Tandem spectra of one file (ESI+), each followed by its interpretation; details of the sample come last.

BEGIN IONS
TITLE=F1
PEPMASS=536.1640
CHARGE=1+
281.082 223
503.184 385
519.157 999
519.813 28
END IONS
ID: Likely siloxane background ion. This scan alone may not settle the call. Observed at 55.8 min.

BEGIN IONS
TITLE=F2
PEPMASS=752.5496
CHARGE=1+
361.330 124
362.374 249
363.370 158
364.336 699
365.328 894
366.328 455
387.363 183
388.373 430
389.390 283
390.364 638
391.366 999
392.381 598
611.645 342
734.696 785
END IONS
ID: Tentative composition C43H77NO7P+. What was isolated is the M+2 isotope of that ion. Observed at 56.0 min.

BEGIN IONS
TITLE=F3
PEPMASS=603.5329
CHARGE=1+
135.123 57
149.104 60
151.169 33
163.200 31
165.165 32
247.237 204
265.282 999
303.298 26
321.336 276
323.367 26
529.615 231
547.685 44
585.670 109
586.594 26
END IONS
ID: Tentative composition C39H71O4+. Some main peaks are unassigned, so the spectrum may be mixed. Observed at 56.5 min.

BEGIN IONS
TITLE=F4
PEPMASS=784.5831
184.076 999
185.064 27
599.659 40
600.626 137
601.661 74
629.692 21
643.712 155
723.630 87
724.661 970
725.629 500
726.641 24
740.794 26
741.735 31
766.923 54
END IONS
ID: Likely formula C44H82NO8P ([M+H]+, ion C44H83NO8P+). Some main peaks are unassigned, so the spectrum may be mixed. Observed at 57.1 min.

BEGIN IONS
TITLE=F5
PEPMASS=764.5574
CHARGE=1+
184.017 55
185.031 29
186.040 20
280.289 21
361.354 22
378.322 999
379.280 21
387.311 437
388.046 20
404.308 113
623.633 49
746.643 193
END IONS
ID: Tentative composition C44H79NO7P+. This scan alone may not settle the call. Observed at 57.3 min.

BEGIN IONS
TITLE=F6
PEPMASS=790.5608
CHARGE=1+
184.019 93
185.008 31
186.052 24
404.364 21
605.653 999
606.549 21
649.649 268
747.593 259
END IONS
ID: Tentative composition C42H81NO10P+. This scan alone may not settle the call. Some main peaks are unassigned, so the spectrum may be mixed. Observed at 57.4 min.

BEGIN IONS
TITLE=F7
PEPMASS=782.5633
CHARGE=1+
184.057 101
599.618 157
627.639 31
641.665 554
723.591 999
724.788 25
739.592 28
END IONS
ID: The ion is C42H82NNaO8P+. This scan alone may not settle the call. Some main peaks are unassigned, so the spectrum may be mixed. Observed at 57.5 min.

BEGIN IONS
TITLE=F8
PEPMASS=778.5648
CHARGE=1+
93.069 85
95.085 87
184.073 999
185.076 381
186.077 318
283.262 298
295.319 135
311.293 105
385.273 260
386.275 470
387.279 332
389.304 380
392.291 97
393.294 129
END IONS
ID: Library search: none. No formula scored well. Fragments with one fitting formula: 95.085 C7H11+, 93.069 C7H9+. Observed at 57.7 min.

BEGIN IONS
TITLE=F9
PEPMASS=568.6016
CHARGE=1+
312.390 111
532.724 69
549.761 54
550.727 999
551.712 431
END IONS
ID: Tentative composition C37H78NO2+. Observed at 57.7 min.

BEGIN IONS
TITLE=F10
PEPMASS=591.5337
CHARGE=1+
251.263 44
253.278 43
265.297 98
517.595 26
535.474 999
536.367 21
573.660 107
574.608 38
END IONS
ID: Tentative composition C38H71O4+. Observed at 57.8 min.
Peak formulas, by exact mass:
- 535.474 C34H63O4+ (C4H8 lost)

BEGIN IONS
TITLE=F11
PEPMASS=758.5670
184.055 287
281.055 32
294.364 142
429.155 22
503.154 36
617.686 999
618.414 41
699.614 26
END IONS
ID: Tentative composition C42H81NO8P+. This scan alone may not settle the call. Some main peaks are unassigned, so the spectrum may be mixed. Observed at 57.9 min.

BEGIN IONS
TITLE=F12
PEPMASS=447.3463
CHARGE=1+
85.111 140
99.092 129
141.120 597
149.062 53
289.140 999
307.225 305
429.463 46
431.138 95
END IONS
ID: Tentative composition C28H47O4+. This scan alone may not settle the call. Some main peaks are unassigned, so the spectrum may be mixed. Observed at 57.9 min.

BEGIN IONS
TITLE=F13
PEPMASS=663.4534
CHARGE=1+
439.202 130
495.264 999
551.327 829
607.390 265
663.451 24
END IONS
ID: [M+H]+ of C42H63O4P; probably Tris(2,4-di-tert-butylphenyl)phosphate, CC(C)(C)c1ccc(OP(=O)(Oc2ccc(C(C)(C)C)cc2C(C)(C)C)Oc2ccc(C(C)(C)C)cc2C(C)(C)C)c(C(C)(C)C)c1 or a near isomer. Class: Organic phosphoric acids and derivatives. Observed at 58.2 min.
Chance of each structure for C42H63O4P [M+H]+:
- Tris(2,4-di-tert-butylphenyl)phosphate, CC(C)(C)c1ccc(OP(=O)(Oc2ccc(C(C)(C)C)cc2C(C)(C)C)Oc2ccc(C(C)(C)C)cc2C(C)(C)C)c(C(C)(C)C)c1: 40%
- tris(3,5-ditert-butylphenyl) phosphate, CC(C)(C)c1cc(OP(=O)(Oc2cc(C(C)(C)C)cc(C(C)(C)C)c2)Oc2cc(C(C)(C)C)cc(C(C)(C)C)c2)cc(C(C)(C)C)c1: 4%
- other: 56%
Peak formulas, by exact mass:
- 439.202 C26H32O4P+
- 495.264 C30H40O4P+
- 551.327 C34H48O4P+
- 607.390 C38H56O4P+ (C4H8 lost)
- 663.451 C42H64O4P+ (precursor)

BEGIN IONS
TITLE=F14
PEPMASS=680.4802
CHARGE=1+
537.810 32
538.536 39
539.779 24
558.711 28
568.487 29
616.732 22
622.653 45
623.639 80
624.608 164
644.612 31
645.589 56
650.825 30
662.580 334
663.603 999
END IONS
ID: Tentative composition C42H67NO4P+. This ion alone may not settle the call. Some main peaks are unassigned, so the spectrum may be mixed. Observed at 58.3 min.

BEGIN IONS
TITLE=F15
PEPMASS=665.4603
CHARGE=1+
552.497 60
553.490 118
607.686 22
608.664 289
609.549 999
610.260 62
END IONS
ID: Tentative composition C42H64O4P+. What was isolated is the M+2 isotope of that ion. Observed at 58.3 min.

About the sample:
Organism or sample type: Homo sapiens
MS platform: LTQ Orbitrap Velos
Treatment: mock infection (control)
Method: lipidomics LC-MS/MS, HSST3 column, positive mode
Time: 12 h
Material: primary lung fibroblasts
Study: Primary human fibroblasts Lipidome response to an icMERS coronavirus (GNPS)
